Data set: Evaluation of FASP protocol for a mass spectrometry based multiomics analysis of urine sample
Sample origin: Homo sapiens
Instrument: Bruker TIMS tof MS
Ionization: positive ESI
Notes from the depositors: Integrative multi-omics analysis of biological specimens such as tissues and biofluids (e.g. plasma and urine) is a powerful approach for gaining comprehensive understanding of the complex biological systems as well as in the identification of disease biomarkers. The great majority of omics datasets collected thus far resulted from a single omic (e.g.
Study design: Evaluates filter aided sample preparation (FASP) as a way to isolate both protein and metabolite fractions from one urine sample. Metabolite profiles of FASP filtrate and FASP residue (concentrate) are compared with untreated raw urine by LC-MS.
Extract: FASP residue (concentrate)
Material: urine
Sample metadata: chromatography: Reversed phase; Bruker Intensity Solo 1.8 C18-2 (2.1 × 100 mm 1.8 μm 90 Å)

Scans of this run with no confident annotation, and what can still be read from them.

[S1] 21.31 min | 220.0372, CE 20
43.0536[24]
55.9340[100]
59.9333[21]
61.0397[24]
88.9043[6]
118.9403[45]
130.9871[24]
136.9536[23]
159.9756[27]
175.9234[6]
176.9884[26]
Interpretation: Reads as inorganic or metal-containing ion. (p = 0.65)

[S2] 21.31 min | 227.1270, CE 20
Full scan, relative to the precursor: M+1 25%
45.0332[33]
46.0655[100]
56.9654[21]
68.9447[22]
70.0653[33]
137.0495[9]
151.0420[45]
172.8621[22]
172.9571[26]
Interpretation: Fragments with one fitting formula: 70.0653 C4H8N+, 46.0655 C2H8N+, 45.0332 C2H5O+.

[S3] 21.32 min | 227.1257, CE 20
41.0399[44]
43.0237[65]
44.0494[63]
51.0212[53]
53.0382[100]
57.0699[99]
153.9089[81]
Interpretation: Ion formula probably C12H19O4+. This scan alone may not settle the call. Some main peaks are unassigned, so the spectrum may be mixed.

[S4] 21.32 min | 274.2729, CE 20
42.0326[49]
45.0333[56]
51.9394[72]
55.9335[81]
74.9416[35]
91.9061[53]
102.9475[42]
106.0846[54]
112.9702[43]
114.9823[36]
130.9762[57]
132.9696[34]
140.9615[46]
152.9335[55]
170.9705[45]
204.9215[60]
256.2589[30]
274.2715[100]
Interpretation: Ion formula probably C16H36NO2+. Some main peaks are unassigned, so the spectrum may be mixed. The spectrum may be mixed.

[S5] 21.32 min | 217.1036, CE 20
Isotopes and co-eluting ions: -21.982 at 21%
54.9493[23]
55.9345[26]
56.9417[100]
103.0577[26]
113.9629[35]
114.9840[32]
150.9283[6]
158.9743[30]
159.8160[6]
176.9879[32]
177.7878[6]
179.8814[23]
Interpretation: Reads as inorganic or metal-containing ion. This scan alone may not settle the call. (p = 0.78)

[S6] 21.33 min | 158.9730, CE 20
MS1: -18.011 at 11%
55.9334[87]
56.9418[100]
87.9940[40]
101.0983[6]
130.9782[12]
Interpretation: Reads as inorganic or metal-containing ion. (p = 0.65)

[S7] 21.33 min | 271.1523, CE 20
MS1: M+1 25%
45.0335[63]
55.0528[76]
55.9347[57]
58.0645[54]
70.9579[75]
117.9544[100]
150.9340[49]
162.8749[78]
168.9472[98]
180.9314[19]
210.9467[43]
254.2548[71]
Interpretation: Fragments with one fitting formula: 58.0645 C3H8N+, 45.0335 C2H5O+.

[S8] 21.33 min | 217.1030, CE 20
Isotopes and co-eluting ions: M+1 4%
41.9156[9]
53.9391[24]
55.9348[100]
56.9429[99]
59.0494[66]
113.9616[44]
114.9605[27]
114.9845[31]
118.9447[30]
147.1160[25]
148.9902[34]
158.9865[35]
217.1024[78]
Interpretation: Reads as inorganic or metal-containing ion. This scan alone may not settle the call. (p = 0.78)

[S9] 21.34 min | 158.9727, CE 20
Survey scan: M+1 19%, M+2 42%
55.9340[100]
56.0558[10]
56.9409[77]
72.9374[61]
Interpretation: Reads as inorganic or metal-containing ion. This scan alone may not settle the call. (p = 0.78)

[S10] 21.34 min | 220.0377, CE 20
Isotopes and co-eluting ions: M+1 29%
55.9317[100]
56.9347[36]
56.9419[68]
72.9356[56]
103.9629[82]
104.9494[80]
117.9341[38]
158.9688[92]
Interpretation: Reads as inorganic or metal-containing ion. (p = 0.65)

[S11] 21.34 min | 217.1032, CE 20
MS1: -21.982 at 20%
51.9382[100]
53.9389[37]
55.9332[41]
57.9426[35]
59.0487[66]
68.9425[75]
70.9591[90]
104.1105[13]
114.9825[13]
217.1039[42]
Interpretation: Reads as inorganic or metal-containing ion. This scan alone may not settle the call. (p = 0.78)

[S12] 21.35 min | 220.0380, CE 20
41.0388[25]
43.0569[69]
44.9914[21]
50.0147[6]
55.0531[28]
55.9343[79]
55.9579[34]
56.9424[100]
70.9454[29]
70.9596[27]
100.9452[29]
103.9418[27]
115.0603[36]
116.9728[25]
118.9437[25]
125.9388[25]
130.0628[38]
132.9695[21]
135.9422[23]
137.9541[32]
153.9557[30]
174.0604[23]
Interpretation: Reads as inorganic or metal-containing ion. (p = 0.65)

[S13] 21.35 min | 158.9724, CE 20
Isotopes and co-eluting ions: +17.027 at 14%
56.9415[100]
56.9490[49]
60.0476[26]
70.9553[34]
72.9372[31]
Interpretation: Reads as inorganic or metal-containing ion. (p = 0.80)

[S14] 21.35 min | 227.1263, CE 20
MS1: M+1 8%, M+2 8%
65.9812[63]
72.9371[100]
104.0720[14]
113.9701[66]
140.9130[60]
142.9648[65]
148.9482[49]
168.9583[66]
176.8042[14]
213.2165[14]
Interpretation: Ion formula probably C12H19O4+. This scan alone may not settle the call. Some main peaks are unassigned, so the spectrum may be mixed.

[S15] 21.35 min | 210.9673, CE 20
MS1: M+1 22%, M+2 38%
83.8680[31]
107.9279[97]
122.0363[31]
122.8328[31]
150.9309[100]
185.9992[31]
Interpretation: Reads as inorganic or metal-containing ion. (p = 0.65)

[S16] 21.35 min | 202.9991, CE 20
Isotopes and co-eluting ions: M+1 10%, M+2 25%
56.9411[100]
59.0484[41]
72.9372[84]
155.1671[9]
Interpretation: Reads as inorganic or metal-containing ion. (p = 0.80)

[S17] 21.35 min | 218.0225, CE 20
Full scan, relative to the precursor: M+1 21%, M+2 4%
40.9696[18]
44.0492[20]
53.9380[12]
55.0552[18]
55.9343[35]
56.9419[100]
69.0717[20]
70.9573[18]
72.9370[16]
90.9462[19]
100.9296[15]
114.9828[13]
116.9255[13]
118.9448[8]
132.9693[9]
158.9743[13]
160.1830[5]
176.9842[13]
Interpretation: Reads as inorganic or metal-containing ion. (p = 0.65)

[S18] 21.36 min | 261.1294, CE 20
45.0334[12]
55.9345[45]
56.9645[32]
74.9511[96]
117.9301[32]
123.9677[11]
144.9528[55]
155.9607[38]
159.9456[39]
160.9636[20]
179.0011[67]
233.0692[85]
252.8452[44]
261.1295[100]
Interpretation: The ion is C10H22NaO6+. Another ion of the same compound would help confirm this. Some main peaks are unassigned, so the spectrum may be mixed. The spectrum may be mixed.

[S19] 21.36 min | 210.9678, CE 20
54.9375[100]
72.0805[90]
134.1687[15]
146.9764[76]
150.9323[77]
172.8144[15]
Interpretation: Reads as inorganic or metal-containing ion. (p = 0.65)
